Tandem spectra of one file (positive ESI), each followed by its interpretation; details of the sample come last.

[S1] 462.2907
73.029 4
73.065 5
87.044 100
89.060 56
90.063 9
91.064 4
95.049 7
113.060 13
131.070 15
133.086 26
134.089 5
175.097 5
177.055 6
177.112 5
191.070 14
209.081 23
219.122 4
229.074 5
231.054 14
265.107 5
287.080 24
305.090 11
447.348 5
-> Ion C19H44NO11+, likely [M+NH4]+ of C19H40O11; structure open. Likely class: Organooxygen compounds. Confidence 0.72. Retention 114 s.
Assigned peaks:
- 73.029 C3H5O2+
- 73.065 C4H9O+
- 87.044 C4H7O2+
- 89.060 C4H9O2+
- 95.049 C6H7O+
- 113.060 C6H9O2+
- 131.070 C6H11O3+
- 133.086 C6H13O3+
- 175.097 C8H15O4+
- 177.055 C10H9O3+
- 177.112 C8H17O4+
- 191.070 C11H11O3+
- 209.081 C11H13O4+
- 219.122 C10H19O5+
Candidates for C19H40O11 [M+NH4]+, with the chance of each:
- COC(O)COCCOCCOCCOCCOCCOCCOCCOCCO 0.18
- OCCOCCOCCOCCOCCOCCOCCOCCOCCOCO 0.05
- none of these 0.77

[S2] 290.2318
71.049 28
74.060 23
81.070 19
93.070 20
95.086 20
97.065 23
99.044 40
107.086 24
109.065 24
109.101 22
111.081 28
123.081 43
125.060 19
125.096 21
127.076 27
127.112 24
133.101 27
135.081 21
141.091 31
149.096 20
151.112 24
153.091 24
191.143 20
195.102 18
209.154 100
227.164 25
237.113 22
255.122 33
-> Best ion formula, uncertain: C15H32NO4+. Confidence 0.81. Retention 118 s.
Assigned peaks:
- 71.049 C4H7O+
- 81.070 C6H9+
- 93.070 C7H9+
- 95.086 C7H11+
- 97.065 C6H9O+
- 99.044 C5H7O2+
- 107.086 C8H11+
- 109.065 C7H9O+
- 109.101 C8H13+
- 111.081 C7H11O+
- 125.060 C7H9O2+
- 127.076 C7H11O2+
- 127.112 C8H15O+
- 133.101 C10H13+
- 141.091 C8H13O2+
- 149.096 C10H13O+
- 151.112 C10H15O+
- 153.091 C9H13O2+
- 191.143 C13H19O+ (C2H13NO3 lost)
- 209.154 C13H21O2+ (C2H11NO2 lost)
- 227.164 C13H23O3+ (C2H9NO lost)

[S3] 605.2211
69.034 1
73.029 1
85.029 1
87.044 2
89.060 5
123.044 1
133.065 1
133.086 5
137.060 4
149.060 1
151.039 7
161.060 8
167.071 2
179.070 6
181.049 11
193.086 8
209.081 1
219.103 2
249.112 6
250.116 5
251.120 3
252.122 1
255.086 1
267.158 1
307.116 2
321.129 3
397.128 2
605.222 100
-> Tentatively Lyoniresinol 9'-glucoside, COc1cc(C2c3c(cc(OC)c(O)c3OC)CC(CO)C2COC2OC(CO)C(O)C(O)C2O)cc(OC)c1O or a related isomer (C28H38O13, [M+Na]+). Confidence 0.54. Retention 118 s.
Assigned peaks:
- 69.034 C4H5O+
- 73.029 C3H5O2+
- 85.029 C4H5O2+
- 87.044 C4H7O2+
- 89.060 C4H9O2+
- 123.044 C7H7O2+
- 133.065 C9H9O+
- 133.086 C6H13O3+
- 137.060 C8H9O2+
- 149.060 C9H9O2+
- 151.039 C8H7O3+
- 161.060 C10H9O2+
- 167.071 C9H11O3+
- 179.070 C10H11O3+
- 181.049 C9H9O4+
- 193.086 C11H13O3+
- 209.081 C11H13O4+
- 219.103 C13H15O3+
- 249.112 C14H17O4+
- 255.086 C12H15O6+
- 307.116 C14H20NaO6+
- 321.129 C24H17O+
- 397.128 C20H22NaO7+
- 605.222 C28H38NaO13+ (precursor)
Candidates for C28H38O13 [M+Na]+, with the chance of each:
- Lyoniresinol 9'-glucoside, COc1cc(C2c3c(cc(OC)c(O)c3OC)CC(CO)C2COC2OC(CO)C(O)C(O)C2O)cc(OC)c1O 0.36
- Lyoniresinol 9-glucoside, COc1cc(C2c3c(cc(OC)c(O)c3OC)CC(COC3OC(CO)C(O)C(O)C3O)C2CO)cc(OC)c1O 0.05
- none of these 0.59

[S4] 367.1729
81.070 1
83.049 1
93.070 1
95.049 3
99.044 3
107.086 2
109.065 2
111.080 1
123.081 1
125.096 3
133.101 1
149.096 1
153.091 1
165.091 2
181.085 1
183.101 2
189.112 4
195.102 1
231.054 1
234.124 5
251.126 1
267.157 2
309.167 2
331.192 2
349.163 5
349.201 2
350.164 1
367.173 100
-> Best ion formula, uncertain: C17H28NaO7+. Confidence 0.61. Retention 116 s.
Assigned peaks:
- 81.070 C6H9+
- 83.049 C5H7O+
- 93.070 C7H9+
- 95.049 C6H7O+
- 99.044 C5H7O2+
- 107.086 C8H11+
- 109.065 C7H9O+
- 111.080 C7H11O+
- 133.101 C10H13+
- 149.096 C10H13O+
- 153.091 C9H13O2+
- 165.091 C10H13O2+
- 181.085 C10H13O3+
- 183.101 C10H15O3+
- 189.112 C9H17O4+
- 195.102 C11H15O3+
- 251.126 C12H20NaO4+
- 267.157 C13H24NaO4+
- 309.167 C15H26NaO5+ (C2H2O2 lost)
- 349.163 C17H26NaO6+ (H2O lost)
- 367.173 C17H28NaO7+ (precursor)

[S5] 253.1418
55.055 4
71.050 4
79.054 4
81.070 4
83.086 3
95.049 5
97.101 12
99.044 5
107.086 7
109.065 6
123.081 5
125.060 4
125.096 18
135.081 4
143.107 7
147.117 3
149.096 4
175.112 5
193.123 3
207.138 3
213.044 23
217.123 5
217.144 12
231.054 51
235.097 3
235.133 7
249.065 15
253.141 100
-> Fragments with one fitting formula: 149.096 C10H13O+, 147.117 C11H15+, 143.107 C8H15O2+, 125.060 C7H9O2+, 109.065 C7H9O+, 107.086 C8H11+, 97.101 C7H13+, 83.086 C6H11+, 81.070 C6H9+, 79.054 C6H7+, 71.050 C4H7O+, 55.055 C4H7+. Formula: undetermined. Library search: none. Retention 115 s.

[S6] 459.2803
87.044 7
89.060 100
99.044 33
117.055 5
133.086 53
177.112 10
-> Likely decaethylene glycol, OCCOCCOCCOCCOCCOCCOCCOCCOCCOCCO (C20H42O11, [M+H]+). Likely class: Organooxygen compounds. Confidence 0.76. Retention 116 s.
Assigned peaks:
- 87.044 C4H7O2+
- 89.060 C4H9O2+
- 99.044 C5H7O2+
- 117.055 C5H9O3+
- 133.086 C6H13O3+
- 177.112 C8H17O4+
Candidates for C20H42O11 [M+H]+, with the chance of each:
- decaethylene glycol, OCCOCCOCCOCCOCCOCCOCCOCCOCCOCCO 0.76
- none of these 0.24

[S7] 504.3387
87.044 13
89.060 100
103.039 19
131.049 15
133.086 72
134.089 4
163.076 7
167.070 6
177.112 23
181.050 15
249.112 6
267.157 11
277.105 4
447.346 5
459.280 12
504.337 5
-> [M+NH4]+ of C22H46O11; best candidate, uncertain: CCOCCOCCOCCOCCOCCOCCOCCOCCOCCOCCO. Confidence 0.59. Retention 116 s.
Assigned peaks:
- 87.044 C4H7O2+
- 89.060 C4H9O2+
- 103.039 C4H7O3+
- 131.049 C9H7O+
- 133.086 C6H13O3+
- 163.076 C10H11O2+
- 167.070 C9H11O3+
- 177.112 C8H17O4+
- 181.050 C9H9O4+
- 249.112 C14H17O4+
- 459.280 C20H43O11+ (C2H7N lost)
- 504.337 C22H50NO11+ (precursor)
Candidates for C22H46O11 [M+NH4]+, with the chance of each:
- CCOCCOCCOCCOCCOCCOCCOCCOCCOCCOCCO 0.59
- OCCOCCOCCOCCOCCCCOCCOCCOCCOCCOCCO 0.03
- none of these 0.38

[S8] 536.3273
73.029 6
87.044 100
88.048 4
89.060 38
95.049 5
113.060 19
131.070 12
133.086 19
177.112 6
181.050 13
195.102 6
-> Ion C22H50NO13+, likely [M+NH4]+ of C22H46O13; structure open. Confidence 0.83. Retention 115 s.
Assigned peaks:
- 73.029 C3H5O2+
- 87.044 C4H7O2+
- 89.060 C4H9O2+
- 95.049 C6H7O+
- 113.060 C6H9O2+
- 131.070 C6H11O3+
- 133.086 C6H13O3+
- 177.112 C8H17O4+
- 181.050 C9H9O4+
- 195.102 C11H15O3+

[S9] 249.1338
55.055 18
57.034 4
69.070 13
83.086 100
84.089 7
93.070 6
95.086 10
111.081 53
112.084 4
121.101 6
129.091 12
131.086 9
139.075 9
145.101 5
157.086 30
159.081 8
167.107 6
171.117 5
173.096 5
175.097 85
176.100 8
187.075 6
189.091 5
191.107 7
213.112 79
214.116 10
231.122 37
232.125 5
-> A weak lead: MG 8:1;O2, C11H20O6, [M+H]+. Confidence 0.57. Retention 114 s.
Assigned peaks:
- 55.055 C4H7+
- 57.034 C3H5O+
- 69.070 C5H9+
- 83.086 C6H11+
- 93.070 C7H9+
- 95.086 C7H11+
- 111.081 C7H11O+
- 129.091 C7H13O2+
- 131.086 C10H11+
- 139.075 C8H11O2+
- 157.086 C8H13O3+ (C3H8O3 lost)
- 159.081 C11H11O+ (H10O5 lost)
- 167.107 C10H15O2+ (CH6O4 lost)
- 175.097 C8H15O4+ (C3H6O2 lost)
- 213.112 C11H17O4+ (2 H2O lost)
- 231.122 C11H19O5+ (H2O lost)

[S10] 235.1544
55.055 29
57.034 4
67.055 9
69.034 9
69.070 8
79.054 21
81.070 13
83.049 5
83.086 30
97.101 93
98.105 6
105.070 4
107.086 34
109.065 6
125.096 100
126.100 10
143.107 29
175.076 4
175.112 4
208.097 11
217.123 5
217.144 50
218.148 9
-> A weak lead: MG 8:0;O, C11H22O5, [M+H]+. Confidence 0.76. Retention 117 s.
Assigned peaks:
- 55.055 C4H7+
- 57.034 C3H5O+
- 67.055 C5H7+
- 69.034 C4H5O+
- 69.070 C5H9+
- 79.054 C6H7+
- 81.070 C6H9+
- 83.049 C5H7O+
- 83.086 C6H11+
- 97.101 C7H13+
- 105.070 C8H9+
- 107.086 C8H11+
- 109.065 C7H9O+
- 143.107 C8H15O2+ (C3H8O3 lost)
- 217.144 C11H21O4+ (H2O lost)

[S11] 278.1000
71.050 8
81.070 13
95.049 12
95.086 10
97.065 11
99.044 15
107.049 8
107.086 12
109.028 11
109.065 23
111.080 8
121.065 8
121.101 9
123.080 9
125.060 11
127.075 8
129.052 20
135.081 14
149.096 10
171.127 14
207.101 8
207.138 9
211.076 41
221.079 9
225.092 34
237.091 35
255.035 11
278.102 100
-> Fragments with one fitting formula: 149.096 C10H13O+, 121.065 C8H9O+, 107.086 C8H11+, 97.065 C6H9O+, 95.086 C7H11+, 95.049 C6H7O+, 81.070 C6H9+, 71.050 C4H7O+. Formula: undetermined. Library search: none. Retention 116 s.

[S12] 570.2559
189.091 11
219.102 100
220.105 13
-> Tentatively 5'-Methoxyisolariciresinol 3alpha-O-beta-glucopyranoside, COc1cc2c(cc1O)C(c1cc(OC)c(O)c(OC)c1)C(COC1OC(CO)C(O)C(O)C1O)C(CO)C2 or a related isomer (C27H36O12, [M+NH4]+). Likely class: Lignan glycosides. Confidence 0.53. Retention 117 s.
Assigned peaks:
- 189.091 C12H13O2+
- 219.102 C13H15O3+
Candidates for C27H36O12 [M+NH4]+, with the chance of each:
- 5'-Methoxyisolariciresinol 3alpha-O-beta-glucopyranoside, COc1cc2c(cc1O)C(c1cc(OC)c(O)c(OC)c1)C(COC1OC(CO)C(O)C(O)C1O)C(CO)C2 0.18
- Lyoniside, COc1cc(C2c3c(cc(OC)c(O)c3OC)CC(CO)C2COC2OCC(O)C(O)C2O)cc(OC)c1O 0.13
- none of these 0.69

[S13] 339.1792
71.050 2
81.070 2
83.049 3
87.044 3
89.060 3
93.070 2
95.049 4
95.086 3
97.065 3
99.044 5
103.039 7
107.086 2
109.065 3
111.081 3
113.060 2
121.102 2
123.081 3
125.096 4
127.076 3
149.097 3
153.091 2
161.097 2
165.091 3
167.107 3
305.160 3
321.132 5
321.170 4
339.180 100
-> Fragments with one fitting formula: 167.107 C10H15O2+, 149.097 C10H13O+, 127.076 C7H11O2+, 113.060 C6H9O2+, 111.081 C7H11O+, 107.086 C8H11+, 103.039 C4H7O3+, 97.065 C6H9O+, 95.086 C7H11+, 95.049 C6H7O+, 93.070 C7H9+, 89.060 C4H9O2+, 87.044 C4H7O2+, 81.070 C6H9+, 71.050 C4H7O+. Formula: undetermined. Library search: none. Retention 114 s.

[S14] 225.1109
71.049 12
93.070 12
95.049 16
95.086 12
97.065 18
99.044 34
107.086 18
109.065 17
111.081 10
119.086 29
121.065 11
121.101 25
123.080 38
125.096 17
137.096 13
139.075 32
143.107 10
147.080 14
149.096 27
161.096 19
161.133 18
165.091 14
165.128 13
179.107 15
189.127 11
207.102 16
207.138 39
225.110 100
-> Precursor loses CH2O2 to 179.107. Fragments with one fitting formula: 165.128 C11H17O+, 119.086 C9H11+, 109.065 C7H9O+, 107.086 C8H11+, 95.086 C7H11+, 93.070 C7H9+, 71.049 C4H7O+. Formula: undetermined. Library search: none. Retention 113 s.

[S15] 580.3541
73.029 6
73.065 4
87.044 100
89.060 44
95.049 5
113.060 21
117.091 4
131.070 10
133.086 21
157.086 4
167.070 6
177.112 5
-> Best ion formula, uncertain: C24H54NO14+. Likely class: Organooxygen compounds. Confidence 0.66. Retention 118 s.
Assigned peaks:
- 73.029 C3H5O2+
- 73.065 C4H9O+
- 87.044 C4H7O2+
- 89.060 C4H9O2+
- 95.049 C6H7O+
- 113.060 C6H9O2+
- 117.091 C6H13O2+
- 131.070 C6H11O3+
- 133.086 C6H13O3+
- 157.086 C8H13O3+
- 167.070 C9H11O3+
- 177.112 C8H17O4+
Candidates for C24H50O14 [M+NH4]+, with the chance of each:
- OCCOCCOCCOCCOCCOCCOCCOCCOCCOCCOCCOCCOO 0.20
- OCCOCCOCCOCCOCCOCCOOCCOCCOCCOCCOCCOCCO 0.04
- none of these 0.76

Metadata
Organism or sample type: Homo sapiens
Mass spectrometer: Q Exactive
Time: day 7
Extract: ethanol-water (9:1)
Material: colostrum
Method: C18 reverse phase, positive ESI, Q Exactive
Tags: SEED, untargeted metabolomics, fecal
